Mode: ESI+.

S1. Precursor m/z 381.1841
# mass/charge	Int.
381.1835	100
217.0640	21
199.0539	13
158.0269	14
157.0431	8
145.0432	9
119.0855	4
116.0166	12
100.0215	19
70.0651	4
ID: Ranked ion formulas (unconfirmed): C19H29N2O4S+ (score 0.69, explains 100%). If right, neutral C19H28N2O4S, [M+H]+. Under C19H29N2O4S+: assigned ions: 217.0640 C8H13N2O3S+, 158.0269 C6H8NO2S+, 157.0431 C6H9N2OS+, 145.0432 C5H9N2OS+, 119.0855 C9H11+, 116.0166 C4H6NOS+, 100.0215 C4H6NS+, 70.0651 C4H8N+. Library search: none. It comes off at 3.5 min.

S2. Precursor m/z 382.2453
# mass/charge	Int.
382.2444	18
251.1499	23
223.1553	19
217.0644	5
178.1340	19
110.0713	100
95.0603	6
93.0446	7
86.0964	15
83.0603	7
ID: Tentatively CCC(C)C(N)C(=O)NC(Cc1cnc[nH]1)C(=O)NC(CC(C)C)C(=O)O or a related isomer (C18H31N5O4, [M+H]+). Class: Polypeptides. Estimated probability 0.52. It comes off at 3.6 min.
Fragment ions: m/z 382.2444 C18H32N5O4+ (precursor); m/z 251.1499 C12H19N4O2+; m/z 223.1553 C11H19N4O+; m/z 178.1340 C10H16N3+; m/z 110.0713 C5H8N3+; m/z 95.0603 C5H7N2+; m/z 93.0446 C5H5N2+; m/z 86.0964 C5H12N+; m/z 83.0603 C4H7N2+
Chance of each structure for C18H31N5O4 [M+H]+: CC(C)CC(N)C(=O)NC(Cc1cnc[nH]1)C(=O)NC(CC(C)C)C(=O)O (15%); CCC(C)C(NC(=O)C(Cc1cnc[nH]1)NC(=O)C(N)CC(C)C)C(=O)O (9%); CCC(C)C(N)C(=O)NC(Cc1cnc[nH]1)C(=O)NC(CC(C)C)C(=O)O (5%); CCC(C)C(N)C(=O)NC(Cc1cnc[nH]1)C(=O)NC(C(=O)O)C(C)CC (4%); not listed (67%)

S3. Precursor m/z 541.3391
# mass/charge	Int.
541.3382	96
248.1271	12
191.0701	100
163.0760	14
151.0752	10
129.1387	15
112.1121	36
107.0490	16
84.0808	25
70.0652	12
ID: Ion C30H45N4O5+, likely [M+H]+ of C30H44N4O5; structure open. Estimated probability 0.88. It comes off at 3.6 min.
Fragment ions: m/z 541.3382 C30H45N4O5+ (precursor); m/z 248.1271 C14H18NO3+; m/z 191.0701 C11H11O3+; m/z 163.0760 C10H11O2+; m/z 151.0752 C9H11O2+; m/z 129.1387 C7H17N2+; m/z 112.1121 C7H14N+; m/z 107.0490 C7H7O+; m/z 84.0808 C5H10N+; m/z 70.0652 C4H8N+

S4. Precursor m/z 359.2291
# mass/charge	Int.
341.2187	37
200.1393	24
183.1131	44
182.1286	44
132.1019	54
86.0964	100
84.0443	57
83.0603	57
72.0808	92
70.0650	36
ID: Tentatively Gln-Val-Leu, CC(C)CC(NC(=O)C(NC(=O)C(N)CCC(N)=O)C(C)C)C(=O)O or a related isomer (C16H30N4O5, [M+H]+). Estimated probability 0.52. It comes off at 3.6 min.
Fragment ions: m/z 341.2187 C16H29N4O4+ (loss of H2O); m/z 200.1393 C9H18N3O2+; m/z 183.1131 C9H15N2O2+; m/z 182.1286 C9H16N3O+; m/z 132.1019 C6H14NO2+; m/z 86.0964 C5H12N+; m/z 84.0443 C4H6NO+; m/z 83.0603 C4H7N2+; m/z 72.0808 C4H10N+; m/z 70.0650 C4H8N+
Chance of each structure for C16H30N4O5 [M+H]+: Gln-Val-Leu, CC(C)CC(NC(=O)C(NC(=O)C(N)CCC(N)=O)C(C)C)C(=O)O (26%); Gln-Val-Ile, CCC(C)C(NC(=O)C(NC(=O)C(N)CCC(N)=O)C(C)C)C(=O)O (7%); not listed (67%)

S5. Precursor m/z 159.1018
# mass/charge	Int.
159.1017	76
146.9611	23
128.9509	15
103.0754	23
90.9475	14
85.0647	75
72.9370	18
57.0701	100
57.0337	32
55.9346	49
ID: Best ion formula, uncertain: C8H15O3+. Estimated probability 0.74. It comes off at 3.6 min.
Fragment ions: m/z 159.1017 C8H15O3+ (precursor); m/z 103.0754 C5H11O2+ (loss of C3H4O); m/z 85.0647 C5H9O+ (loss of C3H6O2); m/z 57.0701 C4H9+; m/z 57.0337 C3H5O+
Chance of each structure for C8H16O4 [M+H-H2O]+: pentanoic acid 2,3-dihydroxy-propyl ester, CCCCC(=O)OCC(O)CO (15%); 1,3-dihydroxypropan-2-yl 3-methylbutanoate, CC(C)CC(=O)OC(CO)CO (10%); 3-(3-methylbutyryl)-glycerol, CC(C)CC(=O)OCC(O)CO (10%); not listed (65%)

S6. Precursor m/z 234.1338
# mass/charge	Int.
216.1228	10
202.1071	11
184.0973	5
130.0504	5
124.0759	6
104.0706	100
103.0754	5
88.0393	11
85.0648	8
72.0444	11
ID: [M+H]+ of C10H19NO5; best candidate, uncertain: Methyl pantothenate, COC(=O)CCNC(=O)C(O)C(C)(C)CO. Estimated probability 0.64. It comes off at 3.6 min.
Fragment ions: m/z 216.1228 C10H18NO4+ (loss of H2O); m/z 202.1071 C9H16NO4+ (loss of CH4O); m/z 184.0973 C9H14NO3+ (loss of CH6O2); m/z 130.0504 C5H8NO3+; m/z 124.0759 C7H10NO+; m/z 104.0706 C4H10NO2+; m/z 103.0754 C5H11O2+; m/z 88.0393 C3H6NO2+; m/z 85.0648 C5H9O+; m/z 72.0444 C3H6NO+
Chance of each structure for C10H19NO5 [M+H]+: Methyl pantothenate, COC(=O)CCNC(=O)C(O)C(C)(C)CO (64%); not listed (36%)

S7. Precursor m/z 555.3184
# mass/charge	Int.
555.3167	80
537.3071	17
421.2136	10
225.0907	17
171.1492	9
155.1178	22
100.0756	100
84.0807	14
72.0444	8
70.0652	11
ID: Neutral losses: H2O to 537.3071. Small ions: 171.1492 C9H19N2O+, 155.1178 C8H15N2O+, 100.0756 C5H10NO+, 84.0807 C5H10N+, 72.0444 C3H6NO+, 70.0652 C4H8N+. Ranked ion formulas (unconfirmed): C30H43N4O6+ (score 0.20, explains 100%). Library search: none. It comes off at 3.6 min.

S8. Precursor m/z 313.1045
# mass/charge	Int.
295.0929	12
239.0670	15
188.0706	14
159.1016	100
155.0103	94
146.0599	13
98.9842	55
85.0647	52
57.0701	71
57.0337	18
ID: Best ion formula, uncertain: C11H22O8P+. Estimated probability 0.87. It comes off at 3.6 min.
Fragment ions: m/z 295.0929 C11H20O7P+ (loss of H2O); m/z 239.0670 C8H16O6P+ (loss of C3H6O2); m/z 159.1016 C8H15O3+; m/z 155.0103 C3H8O5P+; m/z 98.9842 H4O4P+; m/z 85.0647 C5H9O+; m/z 57.0701 C4H9+; m/z 57.0337 C3H5O+
Chance of each structure for C11H23O9P [M+H-H2O]+: CCCCC(=O)OCC(O)COP(=O)(O)OCC(O)CO (30%); not listed (70%)

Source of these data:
Organism: Mus musculus
Instrument: Q Exactive
Study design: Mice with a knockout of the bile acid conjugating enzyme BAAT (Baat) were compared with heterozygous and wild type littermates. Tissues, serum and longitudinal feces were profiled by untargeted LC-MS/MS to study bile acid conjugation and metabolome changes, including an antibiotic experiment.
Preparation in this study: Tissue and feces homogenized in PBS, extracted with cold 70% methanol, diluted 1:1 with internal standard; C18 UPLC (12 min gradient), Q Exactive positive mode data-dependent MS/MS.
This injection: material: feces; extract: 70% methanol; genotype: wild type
Project: BAAT knockout mouse metabolome
Accession: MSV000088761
